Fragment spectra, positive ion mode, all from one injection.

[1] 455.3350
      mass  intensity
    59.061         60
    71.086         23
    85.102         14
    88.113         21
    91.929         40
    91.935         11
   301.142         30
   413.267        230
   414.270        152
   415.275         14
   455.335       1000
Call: Ion formula probably C24H48NaO6+. This ion alone may not settle the call. Elutes at 363 s.

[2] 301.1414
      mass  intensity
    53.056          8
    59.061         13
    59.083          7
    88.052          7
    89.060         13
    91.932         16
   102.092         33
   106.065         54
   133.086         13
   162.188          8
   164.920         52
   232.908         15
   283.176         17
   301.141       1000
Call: Low-mass fragments fit 106.065 C7H8N+, 89.060 C4H9O2+, 59.061 C2H7N2+. Often a marker: 89.060 (polyethylene glycol unit); isomers are possible. Elutes at 364 s.

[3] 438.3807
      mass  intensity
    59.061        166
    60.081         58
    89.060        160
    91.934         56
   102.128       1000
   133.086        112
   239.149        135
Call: Ion formula probably C23H52NO6+. (p = 0.76). Elutes at 351 s.
Annotated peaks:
  239.149 = C10H23O6+

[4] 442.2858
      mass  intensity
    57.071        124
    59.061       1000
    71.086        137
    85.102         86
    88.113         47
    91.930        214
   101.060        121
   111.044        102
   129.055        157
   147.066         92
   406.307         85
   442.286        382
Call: Low-mass fragments fit 85.102 C6H13+, 71.086 C5H11+, 59.061 C2H7N2+, 57.071 C4H9+. Elutes at 369 s.

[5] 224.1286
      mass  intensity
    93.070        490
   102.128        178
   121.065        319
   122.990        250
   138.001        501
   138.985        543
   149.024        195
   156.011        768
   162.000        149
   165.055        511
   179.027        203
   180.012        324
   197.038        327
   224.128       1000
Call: Ion formula probably C12H18NO3+. Much of the strong signal is not assigned to this ion. Elutes at 352 s.

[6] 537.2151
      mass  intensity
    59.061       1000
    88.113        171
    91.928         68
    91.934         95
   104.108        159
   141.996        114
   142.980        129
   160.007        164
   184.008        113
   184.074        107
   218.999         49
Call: Low-mass fragments fit 104.108 C5H14NO+, 88.113 C5H14N+, 59.061 C2H7N2+. Often a marker: 104.108 (choline); isomers are possible. Elutes at 359 s.

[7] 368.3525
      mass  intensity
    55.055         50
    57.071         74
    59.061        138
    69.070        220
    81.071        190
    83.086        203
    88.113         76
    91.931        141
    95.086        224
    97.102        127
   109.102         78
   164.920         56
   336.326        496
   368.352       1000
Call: C23H46NO2+; most likely C23H45NO2 as [M+H]+. No structure assigned. This scan alone may not settle the call. (p = 0.87). Elutes at 368 s.
Annotated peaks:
  55.055 = C4H7+
  57.071 = C4H9+
  69.070 = C5H9+
  81.071 = C6H9+
  83.086 = C6H11+
  88.113 = C5H14N+
  95.086 = C7H11+
  97.102 = C7H13+
  109.102 = C8H13+
  336.326 = C22H42NO+
  368.352 = C23H46NO2+ (precursor)

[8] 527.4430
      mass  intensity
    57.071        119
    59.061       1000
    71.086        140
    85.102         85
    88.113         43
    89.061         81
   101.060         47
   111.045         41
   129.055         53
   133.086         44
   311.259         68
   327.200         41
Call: Formula candidates: C30H59N2O5+ (87% of fragment height). Low-mass fragments fit 89.061 C4H9O2+, 85.102 C6H13+, 71.086 C5H11+, 59.061 C2H7N2+, 57.071 C4H9+. Elutes at 358 s.

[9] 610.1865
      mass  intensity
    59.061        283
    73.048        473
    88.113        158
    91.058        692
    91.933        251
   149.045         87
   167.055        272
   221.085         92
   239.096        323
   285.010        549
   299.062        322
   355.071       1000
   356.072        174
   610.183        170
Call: Likely siloxane background ion. (p = 0.95). Elutes at 350 s.

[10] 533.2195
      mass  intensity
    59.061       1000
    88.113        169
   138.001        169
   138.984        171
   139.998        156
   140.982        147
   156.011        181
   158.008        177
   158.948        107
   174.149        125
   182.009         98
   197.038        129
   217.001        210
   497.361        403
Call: Low-mass fragments fit 88.113 C5H14N+, 59.061 C2H7N2+. Elutes at 357 s.

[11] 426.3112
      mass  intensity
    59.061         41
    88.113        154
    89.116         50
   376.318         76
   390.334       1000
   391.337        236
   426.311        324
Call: Precursor loses HCl to 390.334. Low-mass fragments fit 88.113 C5H14N+. Elutes at 367 s.

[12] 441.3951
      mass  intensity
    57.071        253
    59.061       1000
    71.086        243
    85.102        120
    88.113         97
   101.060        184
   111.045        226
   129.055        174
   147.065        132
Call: C27H53O4+; most likely C27H52O4 as [M+H]+. No structure assigned. (p = 0.90). Elutes at 364 s.
Candidates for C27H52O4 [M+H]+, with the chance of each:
  14% CCCCCCCCCCCCCOC(=O)CCCCC(=O)OCCCCCCCC (in silico)
  86% other
Annotated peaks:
  57.071 = C4H9+
  71.086 = C5H11+
  85.102 = C6H13+
  101.060 = C5H9O2+
  111.045 = C6H7O2+
  129.055 = C6H9O3+
  147.065 = C6H11O4+

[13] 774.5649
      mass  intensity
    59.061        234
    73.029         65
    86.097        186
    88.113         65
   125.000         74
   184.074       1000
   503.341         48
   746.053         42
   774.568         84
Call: Probably PC 34:2;O, C42H80NO9P, as [M+H]+. (p = 0.85). Elutes at 358 s.
Annotated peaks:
  73.029 = C3H5O2+
  86.097 = C5H12N+
  88.113 = C5H14N+
  125.000 = C2H6O4P+
  774.568 = C42H81NO9P+ (precursor)

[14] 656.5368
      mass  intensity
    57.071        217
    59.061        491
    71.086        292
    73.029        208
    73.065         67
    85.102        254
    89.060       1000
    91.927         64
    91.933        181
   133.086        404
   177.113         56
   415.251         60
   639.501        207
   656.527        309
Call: Low-mass fragments fit 89.060 C4H9O2+, 85.102 C6H13+, 73.029 C3H5O2+, 71.086 C5H11+, 59.061 C2H7N2+, 57.071 C4H9+. Often a marker: 89.060 (polyethylene glycol unit); isomers are possible. Elutes at 354 s.

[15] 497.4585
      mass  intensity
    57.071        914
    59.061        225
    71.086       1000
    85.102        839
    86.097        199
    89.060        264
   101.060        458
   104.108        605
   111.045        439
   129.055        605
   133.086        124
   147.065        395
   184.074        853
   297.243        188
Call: Low-mass fragments fit 104.108 C5H14NO+, 89.060 C4H9O2+, 86.097 C5H12N+, 85.102 C6H13+, 71.086 C5H11+, 59.061 C2H7N2+, 57.071 C4H9+. Often a marker: 104.108 (choline), 89.060 (polyethylene glycol unit); isomers are possible. Elutes at 360 s.

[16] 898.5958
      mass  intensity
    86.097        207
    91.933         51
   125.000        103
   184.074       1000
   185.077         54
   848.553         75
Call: Probably PC 44:10;O, C52H84NO9P, as [M+H]+. (p = 0.83). Elutes at 352 s.
Annotated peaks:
  86.097 = C5H12N+
  125.000 = C2H6O4P+

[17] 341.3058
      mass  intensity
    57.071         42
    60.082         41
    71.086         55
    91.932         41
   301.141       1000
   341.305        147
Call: The ion is C21H41O3+. Much of the strong signal is not assigned to this ion. Elutes at 366 s.

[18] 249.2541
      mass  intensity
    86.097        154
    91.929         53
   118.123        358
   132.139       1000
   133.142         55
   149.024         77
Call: Low-mass fragments fit 132.139 C7H18NO+, 118.123 C6H16NO+. Elutes at 357 s.

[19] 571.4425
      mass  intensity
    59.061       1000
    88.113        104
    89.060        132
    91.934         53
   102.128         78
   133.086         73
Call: Low-mass fragments fit 102.128 C6H16N+, 89.060 C4H9O2+, 88.113 C5H14N+, 59.061 C2H7N2+. Elutes at 363 s.

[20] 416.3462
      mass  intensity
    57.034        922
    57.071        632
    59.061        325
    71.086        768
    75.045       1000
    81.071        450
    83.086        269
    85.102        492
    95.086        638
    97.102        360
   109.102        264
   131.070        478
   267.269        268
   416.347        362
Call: Ion formula probably C24H47O5+. Elutes at 366 s.

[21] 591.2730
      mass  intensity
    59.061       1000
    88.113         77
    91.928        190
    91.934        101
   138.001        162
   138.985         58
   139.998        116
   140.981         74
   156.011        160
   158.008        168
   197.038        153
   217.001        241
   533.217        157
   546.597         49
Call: Formula candidates: C32H37F2N6OS+ (86% of fragment height). Low-mass fragments fit 88.113 C5H14N+, 59.061 C2H7N2+. Elutes at 359 s.

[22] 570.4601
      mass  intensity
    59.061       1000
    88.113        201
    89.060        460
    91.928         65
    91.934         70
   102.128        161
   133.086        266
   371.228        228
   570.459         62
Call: Low-mass fragments fit 102.128 C6H16N+, 89.060 C4H9O2+, 88.113 C5H14N+, 59.061 C2H7N2+. Often a marker: 89.060 (polyethylene glycol unit); isomers are possible. Elutes at 354 s.

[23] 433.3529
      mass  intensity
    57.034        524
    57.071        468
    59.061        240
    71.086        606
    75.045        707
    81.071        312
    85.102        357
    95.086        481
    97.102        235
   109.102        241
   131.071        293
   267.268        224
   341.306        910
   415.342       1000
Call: [M+H]+ of C24H48O6; a weak lead is 3-(2,3-Dihydroxypropoxy)-2-hydroxypropyl stearate, CCCCCCCCCCCCCCCCCC(=O)OCC(O)COCC(O)CO or something close to it. (p = 0.58). Elutes at 366 s.
Candidates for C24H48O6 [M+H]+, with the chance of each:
  58% 3-(2,3-Dihydroxypropoxy)-2-hydroxypropyl stearate, CCCCCCCCCCCCCCCCCC(=O)OCC(O)COCC(O)CO
  7% [2-(2,3-dihydroxypropoxy)-3-hydroxypropyl] octadecanoate, CCCCCCCCCCCCCCCCCC(=O)OCC(CO)OCC(O)CO
  6% CCCCCCCCCCCCCCCCCC(=O)OC(CO)COCC(O)CO
  3% CC(C)CCCCCCCCCCCCCCC(=O)OCC(O)COCC(O)CO
  26% other
Annotated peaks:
  57.034 = C3H5O+
  57.071 = C4H9+
  71.086 = C5H11+
  75.045 = C3H7O2+
  81.071 = C6H9+
  85.102 = C6H13+
  95.086 = C7H11+
  97.102 = C7H13+
  109.102 = C8H13+
  131.071 = C6H11O3+
  267.268 = C18H35O+
  341.306 = C21H41O3+
  415.342 = C24H47O5+

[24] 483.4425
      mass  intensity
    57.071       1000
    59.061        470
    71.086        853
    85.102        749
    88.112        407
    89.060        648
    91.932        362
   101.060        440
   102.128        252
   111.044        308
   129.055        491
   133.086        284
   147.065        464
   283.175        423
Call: C30H59O4+; most likely C30H58O4 as [M+H]+. No structure assigned. Class: Fatty Acyls. (p = 0.75). Elutes at 360 s.
Candidates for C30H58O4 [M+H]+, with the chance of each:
  7% bis(10-methylundecyl) hexanedioate, CC(C)CCCCCCCCCOC(=O)CCCCC(=O)OCCCCCCCCCC(C)C
  4% didodecyl hexanedioate, CCCCCCCCCCCCOC(=O)CCCCC(=O)OCCCCCCCCCCCC
  89% other
Annotated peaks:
  57.071 = C4H9+
  71.086 = C5H11+
  85.102 = C6H13+
  101.060 = C5H9O2+
  111.044 = C6H7O2+
  129.055 = C6H9O3+
  147.065 = C6H11O4+

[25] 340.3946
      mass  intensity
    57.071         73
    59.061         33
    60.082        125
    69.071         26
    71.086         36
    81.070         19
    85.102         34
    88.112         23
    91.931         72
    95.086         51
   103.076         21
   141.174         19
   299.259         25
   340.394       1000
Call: Ion formula probably C23H50N+. Elutes at 364 s.

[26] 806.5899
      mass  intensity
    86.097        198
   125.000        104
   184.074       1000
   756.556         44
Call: Tentatively the lipid PC 35:1;O2 (C43H84NO10P, [M+H]+). (p = 0.57). Elutes at 369 s.
Annotated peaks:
  86.097 = C5H12N+
  125.000 = C2H6O4P+
  756.556 = C42H79NO8P+

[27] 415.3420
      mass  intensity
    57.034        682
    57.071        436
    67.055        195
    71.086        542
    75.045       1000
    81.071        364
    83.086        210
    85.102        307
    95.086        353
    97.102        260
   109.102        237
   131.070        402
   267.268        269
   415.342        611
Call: C24H47O5+; most likely C24H46O5 as [M+H]+. No structure assigned. (p = 0.81). Elutes at 367 s.
Candidates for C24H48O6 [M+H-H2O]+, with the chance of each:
  11% 3-(2,3-Dihydroxypropoxy)-2-hydroxypropyl stearate, CCCCCCCCCCCCCCCCCC(=O)OCC(O)COCC(O)CO
  3% [2-(2,3-dihydroxypropoxy)-3-hydroxypropyl] octadecanoate, CCCCCCCCCCCCCCCCCC(=O)OCC(CO)OCC(O)CO
  86% other
Annotated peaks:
  57.034 = C3H5O+
  57.071 = C4H9+
  67.055 = C5H7+
  71.086 = C5H11+
  75.045 = C3H7O2+
  81.071 = C6H9+
  83.086 = C6H11+
  85.102 = C6H13+
  95.086 = C7H11+
  97.102 = C7H13+
  109.102 = C8H13+
  131.070 = C6H11O3+
  267.268 = C18H35O+
  415.342 = C24H47O5+ (precursor)

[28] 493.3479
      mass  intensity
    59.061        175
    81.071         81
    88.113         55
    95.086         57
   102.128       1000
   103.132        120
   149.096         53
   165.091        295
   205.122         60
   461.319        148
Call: The ion is C27H50NaO6+. This scan alone may not settle the call. Much of the strong signal is not assigned to this ion. Elutes at 358 s.

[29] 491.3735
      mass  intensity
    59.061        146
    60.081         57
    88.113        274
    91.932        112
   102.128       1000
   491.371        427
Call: Ion formula probably C28H52NaO5+. This ion alone may not settle the call. Much of the strong signal is not assigned to this ion. Elutes at 360 s.

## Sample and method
Organism: Homo sapiens
Instrument: Q-Exactive
Preparation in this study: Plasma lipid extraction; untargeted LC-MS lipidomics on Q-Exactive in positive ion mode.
Method: positive mode LC-MS, Q-Exactive
Clinical group: normal control
Material: plasma
Project: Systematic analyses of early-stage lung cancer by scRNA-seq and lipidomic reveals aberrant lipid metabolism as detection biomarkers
